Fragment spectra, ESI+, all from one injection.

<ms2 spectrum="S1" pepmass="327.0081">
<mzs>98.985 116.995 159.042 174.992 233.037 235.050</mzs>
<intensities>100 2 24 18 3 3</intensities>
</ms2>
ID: Best ion formula, uncertain: C9H19Cl3O4P+. Eluted at 1103 s. Energy setting: 27.5.

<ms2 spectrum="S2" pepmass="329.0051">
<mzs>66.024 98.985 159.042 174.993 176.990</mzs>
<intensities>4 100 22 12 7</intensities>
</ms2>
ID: Best ion formula, uncertain: C9H19Cl3O4P+. What was isolated is the M+2 isotope of that ion. Eluted at 1103 s. Energy setting: 27.5.

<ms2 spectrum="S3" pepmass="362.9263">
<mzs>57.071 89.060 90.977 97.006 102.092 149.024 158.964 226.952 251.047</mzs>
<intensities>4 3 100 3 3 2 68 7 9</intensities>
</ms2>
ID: Likely salt cluster ion: C5H5O10Na6+. Eluted at 1103 s. Energy setting: 27.5.

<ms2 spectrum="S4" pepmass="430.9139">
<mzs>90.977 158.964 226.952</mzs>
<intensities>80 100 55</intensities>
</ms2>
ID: Likely salt cluster ion: C6H6O12Na7+. Eluted at 1104 s. Energy setting: 27.5.

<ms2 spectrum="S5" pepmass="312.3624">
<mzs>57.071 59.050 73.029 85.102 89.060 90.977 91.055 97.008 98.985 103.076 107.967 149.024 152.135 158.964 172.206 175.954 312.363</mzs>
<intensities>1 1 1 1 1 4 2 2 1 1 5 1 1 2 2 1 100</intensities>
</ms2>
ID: Best ion formula, uncertain: C21H46N+. The call may need more than this one scan. Eluted at 1104 s. Energy setting: 27.5.

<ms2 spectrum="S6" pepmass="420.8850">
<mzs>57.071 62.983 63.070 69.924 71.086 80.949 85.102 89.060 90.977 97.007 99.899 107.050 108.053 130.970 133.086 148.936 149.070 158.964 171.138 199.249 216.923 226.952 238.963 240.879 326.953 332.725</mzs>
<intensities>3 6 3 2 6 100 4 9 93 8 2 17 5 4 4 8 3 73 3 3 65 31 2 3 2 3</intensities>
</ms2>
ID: Reads as inorganic or metal-containing ion. Eluted at 1104 s. Energy setting: 27.5.

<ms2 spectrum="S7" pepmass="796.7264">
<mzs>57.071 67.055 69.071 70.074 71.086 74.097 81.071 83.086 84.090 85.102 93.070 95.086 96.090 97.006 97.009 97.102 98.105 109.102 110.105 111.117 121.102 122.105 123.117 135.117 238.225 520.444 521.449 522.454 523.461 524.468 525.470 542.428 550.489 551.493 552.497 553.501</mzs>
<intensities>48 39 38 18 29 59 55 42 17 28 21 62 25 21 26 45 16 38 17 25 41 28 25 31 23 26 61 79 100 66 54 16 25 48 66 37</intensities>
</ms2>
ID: Small ions: 135.117 C10H15+, 123.117 C9H15+, 121.102 C9H13+, 111.117 C8H15+, 109.102 C8H13+, 97.102 C7H13+, 95.086 C7H11+, 93.070 C7H9+, 85.102 C6H13+, 83.086 C6H11+, 81.071 C6H9+, 74.097 C4H12N+, 71.086 C5H11+, 69.071 C5H9+, 67.055 C5H7+, 57.071 C4H9+. No formula scored well. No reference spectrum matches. Eluted at 1105 s. Energy setting: 27.5.

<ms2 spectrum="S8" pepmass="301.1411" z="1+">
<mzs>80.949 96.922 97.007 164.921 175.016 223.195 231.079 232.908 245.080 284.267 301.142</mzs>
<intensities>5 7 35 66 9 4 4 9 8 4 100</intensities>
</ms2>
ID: Best ion formula, uncertain: C16H22NaO4+. This scan alone may not settle the call. Eluted at 1105 s. Energy setting: 27.5.

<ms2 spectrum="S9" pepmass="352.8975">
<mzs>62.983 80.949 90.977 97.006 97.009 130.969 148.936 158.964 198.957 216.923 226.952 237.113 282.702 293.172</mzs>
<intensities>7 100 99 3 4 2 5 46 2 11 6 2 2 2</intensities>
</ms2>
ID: Reads as inorganic or metal-containing ion. Eluted at 1106 s. Energy setting: 27.5.

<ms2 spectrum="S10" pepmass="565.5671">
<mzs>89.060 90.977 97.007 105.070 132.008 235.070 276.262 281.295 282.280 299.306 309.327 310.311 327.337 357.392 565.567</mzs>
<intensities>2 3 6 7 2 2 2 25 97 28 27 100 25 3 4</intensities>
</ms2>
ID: Likely N-[2-(hexadecanoylamino)ethyl]octadecanamide, CCCCCCCCCCCCCCCCCC(=O)NCCNC(=O)CCCCCCCCCCCCCCC or a close isomer (C36H72N2O2, [M+H]+). Likely class: Fatty Acyls. Eluted at 1106 s. Energy setting: 27.5.
Ranked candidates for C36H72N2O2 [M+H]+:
  N-[2-(hexadecanoylamino)ethyl]octadecanamide, CCCCCCCCCCCCCCCCCC(=O)NCCNC(=O)CCCCCCCCCCCCCCC: 0.73
  not listed: 0.27
Peak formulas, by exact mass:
  105.070: C8H9+
  281.295: C18H37N2+
  282.280: C18H36NO+
  299.306: C18H39N2O+
  309.327: C20H41N2+
  310.311: C20H40NO+
  327.337: C20H43N2O+
  565.567: C36H73N2O2+ (precursor)

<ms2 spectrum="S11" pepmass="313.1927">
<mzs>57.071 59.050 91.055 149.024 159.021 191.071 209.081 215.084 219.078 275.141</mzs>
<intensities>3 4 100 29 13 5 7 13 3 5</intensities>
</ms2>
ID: Small ions: 91.055 C7H7+. Possible markers: 91.055 (benzyl or tropylium). Formula candidates: C17H30O3P+ 0.24. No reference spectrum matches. The spectrum may be mixed. Eluted at 1106 s. Energy setting: 27.5.

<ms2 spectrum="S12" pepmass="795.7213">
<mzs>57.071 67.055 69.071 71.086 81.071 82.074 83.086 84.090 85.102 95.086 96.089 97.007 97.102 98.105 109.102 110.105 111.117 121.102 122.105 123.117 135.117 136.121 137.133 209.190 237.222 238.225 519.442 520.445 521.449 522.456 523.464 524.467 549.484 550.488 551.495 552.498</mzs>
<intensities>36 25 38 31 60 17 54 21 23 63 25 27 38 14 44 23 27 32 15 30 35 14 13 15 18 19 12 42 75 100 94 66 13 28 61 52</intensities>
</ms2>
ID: Small ions: 137.133 C10H17+, 135.117 C10H15+, 123.117 C9H15+, 121.102 C9H13+, 111.117 C8H15+, 109.102 C8H13+, 97.102 C7H13+, 95.086 C7H11+, 85.102 C6H13+, 83.086 C6H11+, 81.071 C6H9+, 71.086 C5H11+, 69.071 C5H9+, 67.055 C5H7+, 57.071 C4H9+. No formula scored well. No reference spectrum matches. Eluted at 1108 s. Energy setting: 27.5.

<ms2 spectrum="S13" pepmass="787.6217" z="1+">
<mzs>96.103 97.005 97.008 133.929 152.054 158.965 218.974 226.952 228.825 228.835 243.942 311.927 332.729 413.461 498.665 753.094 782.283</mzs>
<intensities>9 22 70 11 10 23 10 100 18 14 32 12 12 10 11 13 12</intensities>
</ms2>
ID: Ion formula C47H88KO6+; adduct and structure open. Another ion of the same compound would help confirm this. Some main peaks are unassigned, so the spectrum may be mixed. Eluted at 1108 s. Energy setting: 27.5.

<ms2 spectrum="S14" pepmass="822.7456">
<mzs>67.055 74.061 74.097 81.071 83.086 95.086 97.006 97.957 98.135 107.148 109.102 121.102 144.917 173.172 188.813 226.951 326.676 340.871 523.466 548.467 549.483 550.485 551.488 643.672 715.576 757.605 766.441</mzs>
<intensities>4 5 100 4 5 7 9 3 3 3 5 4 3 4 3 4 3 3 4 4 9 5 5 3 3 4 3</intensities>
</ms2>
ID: Small ions: 95.086 C7H11+, 83.086 C6H11+, 74.097 C4H12N+. No formula scored well. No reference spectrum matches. Eluted at 1108 s. Energy setting: 27.5.

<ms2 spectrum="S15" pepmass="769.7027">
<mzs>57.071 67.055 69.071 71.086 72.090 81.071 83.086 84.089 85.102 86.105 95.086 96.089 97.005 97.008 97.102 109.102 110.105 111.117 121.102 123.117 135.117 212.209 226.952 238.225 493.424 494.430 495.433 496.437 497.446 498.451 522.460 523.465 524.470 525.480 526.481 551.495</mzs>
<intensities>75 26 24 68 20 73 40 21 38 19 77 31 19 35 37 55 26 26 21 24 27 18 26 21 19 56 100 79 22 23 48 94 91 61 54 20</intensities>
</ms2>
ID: Small ions: 135.117 C10H15+, 123.117 C9H15+, 121.102 C9H13+, 111.117 C8H15+, 109.102 C8H13+, 97.102 C7H13+, 95.086 C7H11+, 85.102 C6H13+, 83.086 C6H11+, 81.071 C6H9+, 71.086 C5H11+, 69.071 C5H9+, 67.055 C5H7+. No formula scored well. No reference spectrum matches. Eluted at 1109 s. Energy setting: 27.5.

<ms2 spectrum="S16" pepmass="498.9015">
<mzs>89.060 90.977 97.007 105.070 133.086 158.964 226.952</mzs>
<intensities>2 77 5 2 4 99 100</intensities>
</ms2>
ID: Likely salt cluster ion: C7H3O10F6Na6+. Eluted at 1109 s. Energy setting: 27.5.

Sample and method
Organism or sample type: Homo sapiens
Acquired on: Thermo Q Exactive Orbitrap
Strain: TERT-hWA
Material: Adipocyte spheroids
Time: day 19
Treatment: adipogenic differentiation cocktail
Method: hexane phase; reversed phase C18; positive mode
Extract: hexane phase
Data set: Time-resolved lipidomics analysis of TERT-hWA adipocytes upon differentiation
